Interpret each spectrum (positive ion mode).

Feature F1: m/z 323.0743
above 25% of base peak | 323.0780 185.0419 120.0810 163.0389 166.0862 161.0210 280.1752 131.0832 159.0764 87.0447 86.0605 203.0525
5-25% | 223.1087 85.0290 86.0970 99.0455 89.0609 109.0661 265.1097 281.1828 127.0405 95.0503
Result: Mass differences fit C6H10O5 to 161.0210. Fragments with one fitting formula: 159.0764 C6H11N2O3+, 120.0810 C8H10N+, 87.0447 C4H7O2+, 86.0970 C5H12N+, 86.0605 C4H8NO+, 85.0290 C4H5O2+. RT 1.5 min.

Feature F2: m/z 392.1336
above 25% of base peak | 303.0861 [C16H15O6+ loss of C3H7NO2] 151.0390 [C8H7O3+] 149.0233 [C8H5O3+]
5-25% | 304.0894 123.0442 [C7H7O2+] 139.0390 [C7H7O3+] 181.0494 [C9H9O4+] 150.0267 147.0441 [C9H7O2+] 165.0545 [C9H9O3+] 193.0495 [C10H9O4+ loss of C9H13NO4] 152.0422 120.0809 285.0752 [C16H13O5+ loss of C3H9NO3] 167.0338 [C8H7O4+]
below 5% | 163.0390 [C9H7O3+]
Result: Likely formula C19H18O8 ([M+NH4]+, ion C19H22NO8+). RT 1.5 min.

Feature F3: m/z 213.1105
above 25% of base peak | 169.0858 [C9H13O3+ loss of C2H4O] 195.1014 [C11H15O3+ loss of H2O] 151.0753 [C9H11O2+ loss of C2H6O2] 153.0909 [C9H13O2+ loss of C2H4O2] 177.0909 [C11H13O2+ loss of 2 H2O] 107.0858 [C8H11+ loss of C3H6O4] 149.0960 [C10H13O+ loss of CH2O2 + H2O] 109.0651 [C7H9O+ loss of C4H8O3] 213.1131 [C11H17O4+ (precursor)] 135.0804 [C9H11O+ loss of C2H6O3] 123.0806
5-25% | 93.0704 [C7H9+ loss of C4H8O4] 170.1174 95.0496 [C6H7O+ loss of C5H10O3] 131.0856 [C10H11+ loss of CH6O4] 111.0807 [C7H11O+ loss of C4H6O3] 135.1168 [C10H15+ loss of CH2O4] 152.1069 196.1057 121.1013 [C9H13+ loss of C2H4O4] 170.0896 99.0445 [C5H7O2+ loss of C6H10O2]
Result: Ion formula probably C11H17O4+. This scan alone may not settle the call. RT 1.5 min.

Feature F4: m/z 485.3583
above 25% of base peak | 102.0917 [C5H12NO+] 485.3582 [C26H49N2O6+ (precursor)]
5-25% | 302.1960 [C15H28NO5+ (*OC(=O)CCC(=O)OC1CC(C)(C)N(CCO)C(C)(C)C1)] 86.0970 [C5H12N+] 84.0813 [C5H10N+ tetrahydropyridinium (piperidine type)] 123.1185 184.1725 128.1085
below 5% | 184.0757 [C12H10NO+] 103.0958
Result: [M+H]+ of C26H48N2O6, probably CC1(C)CC(OC(=O)CCC(=O)OC2CC(C)(C)N(CCO)C(C)(C)C2)CC(C)(C)N1CCO. RT 1.6 min.
Structure candidates for C26H48N2O6 [M+H]+, most likely first: CC1(C)CC(OC(=O)CCC(=O)OC2CC(C)(C)N(CCO)C(C)(C)C2)CC(C)(C)N1CCO 70%; CCON1C(C)(C)CC(OC(=O)CCC(=O)OC2CC(C)(C)N(OCC)C(C)(C)C2)CC1(C)C 4%; other 26%

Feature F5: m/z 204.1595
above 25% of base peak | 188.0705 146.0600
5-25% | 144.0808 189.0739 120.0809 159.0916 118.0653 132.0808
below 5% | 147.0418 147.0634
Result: Ion formula probably C10H22NO3+. This spectrum alone may not be enough to confirm it. Some main peaks are unassigned, so the spectrum may be mixed. RT 1.5 min.

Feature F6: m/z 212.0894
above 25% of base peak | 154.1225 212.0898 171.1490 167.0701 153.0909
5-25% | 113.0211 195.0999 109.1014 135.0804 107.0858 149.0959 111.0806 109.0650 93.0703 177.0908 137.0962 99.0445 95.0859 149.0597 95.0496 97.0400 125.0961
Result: Fragments with one fitting formula: 99.0445 C5H7O2+. RT 1.6 min.

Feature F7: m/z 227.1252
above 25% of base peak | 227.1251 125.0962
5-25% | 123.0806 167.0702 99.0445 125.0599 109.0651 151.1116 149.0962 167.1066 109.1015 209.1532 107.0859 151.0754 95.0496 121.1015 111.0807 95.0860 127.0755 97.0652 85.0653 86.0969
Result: Fragments with one fitting formula: 85.0653 C5H9O+. RT 1.7 min.

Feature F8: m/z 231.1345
above 25% of base peak | 195.1128 [C10H15N2O2+ loss of 2 H2O] 97.0400 [C4H5N2O+ loss of C6H14O3]
5-25% | 179.1065 231.1342 [C10H19N2O4+ (precursor)] 196.1163 99.0808 [C6H11O+ loss of C4H8N2O3] 197.1171 188.1173
Result: Ion formula probably C10H19N2O4+. This spectrum alone may not be enough to confirm it. RT 1.6 min.

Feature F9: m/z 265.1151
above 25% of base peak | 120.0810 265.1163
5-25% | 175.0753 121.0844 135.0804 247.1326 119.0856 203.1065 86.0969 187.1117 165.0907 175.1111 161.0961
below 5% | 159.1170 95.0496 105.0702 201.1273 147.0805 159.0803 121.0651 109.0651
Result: Fragments with one fitting formula: 120.0810 C8H10N+, 86.0969 C5H12N+. RT 1.6 min.

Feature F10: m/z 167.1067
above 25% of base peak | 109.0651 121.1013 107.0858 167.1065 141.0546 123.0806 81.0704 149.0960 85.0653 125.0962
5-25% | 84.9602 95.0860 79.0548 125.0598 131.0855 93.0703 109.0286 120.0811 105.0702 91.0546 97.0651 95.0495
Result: Mass differences fit H2O to 149.0960, C2H2O to 125.0962, CH2O2 to 121.1013, C2H4O2 to 107.0858. Ranked ion formulas (unconfirmed): C10H15O2+ (86% of fragment height). If C10H15O2+: fragments: 149.0960 C10H13O+, 131.0855 C10H11+, 125.0962 C8H13O+, 125.0598 C7H9O2+, 121.1013 C9H13+, 109.0651 C7H9O+, 109.0286 C6H5O2+, 107.0858 C8H11+, 105.0702 C8H9+, 97.0651 C6H9O+, 95.0860 C7H11+, 95.0495 C6H7O+, 93.0703 C7H9+, 91.0546 C7H7+, 85.0653 C5H9O+, 81.0704 C6H9+, 79.0548 C6H7+. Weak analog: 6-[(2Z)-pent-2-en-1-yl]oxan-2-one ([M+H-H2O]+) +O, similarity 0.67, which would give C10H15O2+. RT 1.5 min.

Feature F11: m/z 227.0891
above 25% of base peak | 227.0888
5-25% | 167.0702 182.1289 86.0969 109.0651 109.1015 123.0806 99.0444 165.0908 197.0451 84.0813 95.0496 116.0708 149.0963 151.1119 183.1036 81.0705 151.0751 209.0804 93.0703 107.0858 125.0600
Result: Fragments with one fitting formula: 116.0708 C5H10NO2+, 99.0444 C5H7O2+, 84.0813 C5H10N+, 81.0705 C6H9+. RT 1.6 min.

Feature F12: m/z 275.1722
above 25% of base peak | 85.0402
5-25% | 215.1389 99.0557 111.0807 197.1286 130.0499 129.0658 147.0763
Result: Ranked ion formulas (unconfirmed): C11H23N4O4+ (87% of fragment height). Top candidate: [M+H]+ of C11H22N4O4. If C11H23N4O4+: assigned ions: 215.1389 C10H19N2O3+, 197.1286 C10H17N2O2+, 147.0763 C5H11N2O3+, 130.0499 C5H8NO3+, 129.0658 C5H9N2O2+, 111.0807 C7H11O+, 99.0557 C4H7N2O+, 85.0402 C3H5N2O+. RT 1.5 min.

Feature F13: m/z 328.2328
above 25% of base peak | 283.1749 [C12H27O7+ loss of C2H7N] 89.0602 [C4H9O2+] 133.0860 [C6H13O3+ loss of C8H21NO4]
5-25% | 177.1121 [C8H17O4+ loss of C6H17NO3] 284.1833 328.2340 [C14H34NO7+ (precursor)] 116.0710 86.0969
below 5% | 239.1489 [C10H23O6+ loss of C4H11NO] 134.0894 283.1463 195.1229 [C8H19O5+ loss of C6H15NO2]
Result: [M+NH4]+ of C14H30O7; best candidate, uncertain: CCOCCOCCOCCOCCOCCOCCO. Likely class: Organooxygen compounds. RT 1.7 min.
Structure candidates for C14H30O7 [M+NH4]+, most likely first: CCOCCOCCOCCOCCOCCOCCO 62%; other 38%

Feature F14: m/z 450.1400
above 25% of base peak | 303.0860 [C16H15O6+ loss of C5H9NO4] 151.0389 [C8H7O3+] 123.0443 [C7H7O2+]
5-25% | 304.0897 139.0389 [C7H7O3+] 383.1318 [C18H23O9+ loss of C3HNO] 163.0389 [C9H7O3+] 181.0490 [C9H9O4+] 165.0546 [C9H9O3+] 147.0439 [C9H7O2+]
below 5% | 152.0443 303.0528 193.0521 285.0764 [C16H13O5+ loss of C5H11NO5]
Result: Ion formula probably C21H24NO10+. RT 1.5 min.

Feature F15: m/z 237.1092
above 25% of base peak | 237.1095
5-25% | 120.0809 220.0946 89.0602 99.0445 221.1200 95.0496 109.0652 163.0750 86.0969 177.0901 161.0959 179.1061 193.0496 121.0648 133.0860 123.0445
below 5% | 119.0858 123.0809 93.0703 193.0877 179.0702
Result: Fragments with one fitting formula: 109.0652 C7H9O+, 99.0445 C5H7O2+, 95.0496 C6H7O+, 93.0703 C7H9+, 89.0602 C4H9O2+. RT 1.6 min.

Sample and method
Organism or sample type: Homo sapiens
MS platform: Q Exactive
Study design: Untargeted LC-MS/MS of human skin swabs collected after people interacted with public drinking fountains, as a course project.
Material: skin swab
Study: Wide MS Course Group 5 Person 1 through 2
Keywords: Human Skin, Metabolomics, Meta-metabolimcs
